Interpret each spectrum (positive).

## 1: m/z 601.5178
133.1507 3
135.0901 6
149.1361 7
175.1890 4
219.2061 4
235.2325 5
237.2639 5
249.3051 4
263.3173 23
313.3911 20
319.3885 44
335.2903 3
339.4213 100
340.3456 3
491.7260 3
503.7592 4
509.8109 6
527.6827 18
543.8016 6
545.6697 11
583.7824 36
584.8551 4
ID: Ion formula probably C39H69O4+. This scan alone may not settle the call. Retention 71.9 min.

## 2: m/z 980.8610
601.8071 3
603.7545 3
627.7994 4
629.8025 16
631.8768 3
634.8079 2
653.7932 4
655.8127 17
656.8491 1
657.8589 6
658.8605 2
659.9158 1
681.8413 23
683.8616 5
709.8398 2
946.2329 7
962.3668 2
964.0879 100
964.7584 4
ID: Ion formula probably C63H114NO6+. Much of the strong signal is not assigned to this ion. Retention 71.9 min.

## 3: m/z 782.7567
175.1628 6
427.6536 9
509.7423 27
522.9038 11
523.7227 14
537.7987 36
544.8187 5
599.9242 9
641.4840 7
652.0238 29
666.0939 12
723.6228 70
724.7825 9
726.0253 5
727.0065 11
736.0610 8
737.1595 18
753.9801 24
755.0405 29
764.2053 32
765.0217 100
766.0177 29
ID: Ion formula probably C49H100NO5+. This scan alone may not settle the call. Retention 72.0 min.

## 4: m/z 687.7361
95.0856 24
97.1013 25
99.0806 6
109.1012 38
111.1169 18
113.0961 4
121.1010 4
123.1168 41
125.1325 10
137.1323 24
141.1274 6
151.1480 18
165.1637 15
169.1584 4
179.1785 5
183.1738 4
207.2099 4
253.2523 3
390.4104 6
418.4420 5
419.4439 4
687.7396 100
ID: Candidate ion formulas, none certain: C48H95O+ (score 0.53, explains 90%). Top candidate: [M+H]+ of C48H94O. Assuming C48H95O+: assigned ions: 253.2523 C17H33O+, 207.2099 C15H27+, 183.1738 C12H23O+, 179.1785 C13H23+, 169.1584 C11H21O+, 165.1637 C12H21+, 151.1480 C11H19+, 141.1274 C9H17O+, 137.1323 C10H17+, 125.1325 C9H17+, 123.1168 C9H15+, 121.1010 C9H13+, 113.0961 C7H13O+, 111.1169 C8H15+, 109.1012 C8H13+, 99.0806 C6H11O+, 97.1013 C7H13+, 95.0856 C7H11+. Retention 72.0 min.

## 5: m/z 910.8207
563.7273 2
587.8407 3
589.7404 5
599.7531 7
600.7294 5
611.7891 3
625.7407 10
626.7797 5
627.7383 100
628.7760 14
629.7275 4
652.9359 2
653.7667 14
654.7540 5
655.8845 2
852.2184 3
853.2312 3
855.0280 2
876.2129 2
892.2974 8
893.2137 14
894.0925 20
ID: Ion formula probably C59H108NO5+. This scan alone may not settle the call. Retention 72.0 min.

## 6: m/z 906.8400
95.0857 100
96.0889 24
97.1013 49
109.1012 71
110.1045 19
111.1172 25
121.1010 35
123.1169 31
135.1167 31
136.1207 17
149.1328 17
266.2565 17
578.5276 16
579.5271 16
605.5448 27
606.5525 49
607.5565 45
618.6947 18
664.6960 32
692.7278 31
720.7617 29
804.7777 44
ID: Composition C57H112NO6+; not identified further. Class: Glycerolipids. This scan alone may not settle the call. Confidence 0.91. Retention 72.0 min.
Fragment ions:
95.0857 C7H11+
97.1013 C7H13+
109.1012 C8H13+
111.1172 C8H15+
121.1010 C9H13+
123.1169 C9H15+
135.1167 C10H15+
149.1328 C11H17+
618.6947 C43H88N+
664.6960 C44H90NO2+
692.7278 C46H94NO2+
720.7617 C48H98NO2+ (C9H14O4 lost)
804.7777 C52H102NO4+ (C5H10O2 lost)

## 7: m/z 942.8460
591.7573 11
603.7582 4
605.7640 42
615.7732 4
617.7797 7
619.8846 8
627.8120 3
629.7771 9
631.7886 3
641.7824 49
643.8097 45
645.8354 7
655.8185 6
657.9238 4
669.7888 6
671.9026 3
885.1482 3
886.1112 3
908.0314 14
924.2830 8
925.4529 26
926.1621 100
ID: Ion formula probably C60H112NO6+. Retention 72.2 min.

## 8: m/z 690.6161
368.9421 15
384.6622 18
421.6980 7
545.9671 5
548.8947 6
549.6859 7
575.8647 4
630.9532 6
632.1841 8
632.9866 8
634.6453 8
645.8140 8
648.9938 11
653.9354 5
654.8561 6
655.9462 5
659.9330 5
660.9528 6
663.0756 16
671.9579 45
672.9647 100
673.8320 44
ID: Reads as inorganic or metal-containing ion. Confidence 0.65. Retention 72.4 min.

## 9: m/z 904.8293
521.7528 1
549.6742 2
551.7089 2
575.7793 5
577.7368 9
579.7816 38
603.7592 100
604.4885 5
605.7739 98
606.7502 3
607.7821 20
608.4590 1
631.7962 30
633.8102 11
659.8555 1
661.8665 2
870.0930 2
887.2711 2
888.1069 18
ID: Ion formula probably C57H110NO6+. This scan alone may not settle the call. Retention 72.4 min.

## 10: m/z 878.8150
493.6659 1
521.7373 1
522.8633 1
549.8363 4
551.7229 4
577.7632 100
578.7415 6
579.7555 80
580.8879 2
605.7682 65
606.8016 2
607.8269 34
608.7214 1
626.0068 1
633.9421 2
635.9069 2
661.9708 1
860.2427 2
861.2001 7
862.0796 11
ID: Ion formula probably C55H108NO6+. Retention 72.4 min.

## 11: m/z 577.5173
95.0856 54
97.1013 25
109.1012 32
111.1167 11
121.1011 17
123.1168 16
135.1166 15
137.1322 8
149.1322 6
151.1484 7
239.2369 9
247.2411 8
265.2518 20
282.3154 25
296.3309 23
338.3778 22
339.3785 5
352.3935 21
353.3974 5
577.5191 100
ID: C37H69O4+; most likely C37H70O5 as [M+H-H2O]+. No structure assigned. Class: Glycerolipids. Confidence 0.90. Retention 72.5 min.
Fragment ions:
95.0856 C7H11+
97.1013 C7H13+
109.1012 C8H13+
111.1167 C8H15+
121.1011 C9H13+
123.1168 C9H15+
135.1166 C10H15+
137.1322 C10H17+
149.1322 C11H17+
151.1484 C11H19+
239.2369 C16H31O+
247.2411 C18H31+
265.2518 C18H33O+
577.5191 precursor

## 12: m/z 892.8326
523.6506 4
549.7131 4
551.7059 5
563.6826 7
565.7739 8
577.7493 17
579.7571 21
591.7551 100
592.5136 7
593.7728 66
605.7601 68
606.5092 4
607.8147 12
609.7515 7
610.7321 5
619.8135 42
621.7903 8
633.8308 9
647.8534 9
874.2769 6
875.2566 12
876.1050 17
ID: Ion formula probably C56H110NO6+. Retention 72.5 min.

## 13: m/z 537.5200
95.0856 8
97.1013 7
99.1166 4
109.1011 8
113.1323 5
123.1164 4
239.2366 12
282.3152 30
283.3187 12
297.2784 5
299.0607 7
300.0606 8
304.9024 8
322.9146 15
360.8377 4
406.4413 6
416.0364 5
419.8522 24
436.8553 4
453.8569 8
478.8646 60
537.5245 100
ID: Low-mass fragments fit 123.1164 C9H15+, 113.1323 C8H17+, 109.1011 C8H13+, 99.1166 C7H15+, 97.1013 C7H13+, 95.0856 C7H11+. Retention 72.6 min.

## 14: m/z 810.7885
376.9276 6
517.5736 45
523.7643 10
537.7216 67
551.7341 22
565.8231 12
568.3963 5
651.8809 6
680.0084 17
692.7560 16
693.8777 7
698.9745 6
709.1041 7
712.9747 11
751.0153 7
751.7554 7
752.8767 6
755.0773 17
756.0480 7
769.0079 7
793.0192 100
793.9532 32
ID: Ion formula probably C51H104NO5+. This scan alone may not settle the call. Retention 72.6 min.

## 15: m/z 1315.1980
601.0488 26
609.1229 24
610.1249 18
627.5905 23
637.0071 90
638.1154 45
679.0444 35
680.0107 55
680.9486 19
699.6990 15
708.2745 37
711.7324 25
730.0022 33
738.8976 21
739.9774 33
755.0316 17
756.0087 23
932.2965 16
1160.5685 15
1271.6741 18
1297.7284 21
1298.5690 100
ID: Ion formula probably C90H156NO4+. This ion alone may not settle the call. Much of the strong signal is not assigned to this ion. Retention 72.7 min.

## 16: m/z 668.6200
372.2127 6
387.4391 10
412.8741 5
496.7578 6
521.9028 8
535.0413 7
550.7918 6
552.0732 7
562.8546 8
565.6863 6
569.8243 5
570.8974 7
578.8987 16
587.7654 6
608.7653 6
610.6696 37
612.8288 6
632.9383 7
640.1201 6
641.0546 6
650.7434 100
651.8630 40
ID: Reads as inorganic or metal-containing ion. Confidence 0.65. Retention 72.7 min.

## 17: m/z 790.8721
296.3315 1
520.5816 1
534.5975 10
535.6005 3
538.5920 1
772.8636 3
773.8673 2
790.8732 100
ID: Tentatively N,N-dioctadecyloctadecan-1-amine oxide, CCCCCCCCCCCCCCCCCC[N+]([O-])(CCCCCCCCCCCCCCCCCC)CCCCCCCCCCCCCCCCCC or a related isomer (C54H111NO, [M+H]+). Confidence 0.60. Retention 72.7 min.
Chance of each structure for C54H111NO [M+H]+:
N,N-dioctadecyloctadecan-1-amine oxide, CCCCCCCCCCCCCCCCCC[N+]([O-])(CCCCCCCCCCCCCCCCCC)CCCCCCCCCCCCCCCCCC, p=0.60
not listed, p=0.40
Fragment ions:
296.3315 C20H42N+
520.5816 C36H74N+
534.5975 C37H76N+
538.5920 C36H76NO+
772.8636 C54H110N+ (H2O lost)
790.8732 precursor

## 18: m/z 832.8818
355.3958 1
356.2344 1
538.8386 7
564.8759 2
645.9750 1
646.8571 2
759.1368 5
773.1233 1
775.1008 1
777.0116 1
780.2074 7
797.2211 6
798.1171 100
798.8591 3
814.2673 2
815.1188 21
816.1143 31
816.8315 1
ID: Ion formula probably C56H114NO2+. This scan alone may not settle the call. Much of the strong signal is not assigned to this ion. Retention 72.7 min.

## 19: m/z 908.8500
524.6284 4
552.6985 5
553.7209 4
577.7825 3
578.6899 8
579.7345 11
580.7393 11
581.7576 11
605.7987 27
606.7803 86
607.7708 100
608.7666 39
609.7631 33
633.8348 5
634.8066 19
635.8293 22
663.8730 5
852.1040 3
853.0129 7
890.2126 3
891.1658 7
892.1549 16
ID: Ion formula probably C57H112NO6+. The selected precursor is its M+2 isotope peak. Retention 72.8 min.

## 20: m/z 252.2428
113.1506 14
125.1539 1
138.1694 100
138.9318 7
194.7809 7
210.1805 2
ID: Composition C15H30N3+; not identified further. This scan alone may not settle the call. Much of the strong signal is not assigned to this ion. Retention 72.8 min.

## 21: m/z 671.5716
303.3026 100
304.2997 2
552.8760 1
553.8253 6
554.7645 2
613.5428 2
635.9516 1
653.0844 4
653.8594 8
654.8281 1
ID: A weak lead: CE 18:2, C45H76O2, [M+Na]+. This scan alone may not settle the call. Confidence 0.54. Retention 72.8 min.

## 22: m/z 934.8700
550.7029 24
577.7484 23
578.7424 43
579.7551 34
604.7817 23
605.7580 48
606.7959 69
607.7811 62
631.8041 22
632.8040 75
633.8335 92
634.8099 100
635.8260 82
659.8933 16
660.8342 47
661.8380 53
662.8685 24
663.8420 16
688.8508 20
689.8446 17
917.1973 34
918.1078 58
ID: Ion formula probably C59H114NO6+. The selected precursor is its M+2 isotope peak. Retention 72.8 min.

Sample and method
Species: Homo sapiens
Instrument: LTQ Orbitrap Velos
This injection: treatment: icMERS-CoV infection; material: primary human airway epithelial cells; method: lipidomics LC-MS/MS positive mode, HSS T3 column, LTQ Orbitrap Velos; time: 24 h
Data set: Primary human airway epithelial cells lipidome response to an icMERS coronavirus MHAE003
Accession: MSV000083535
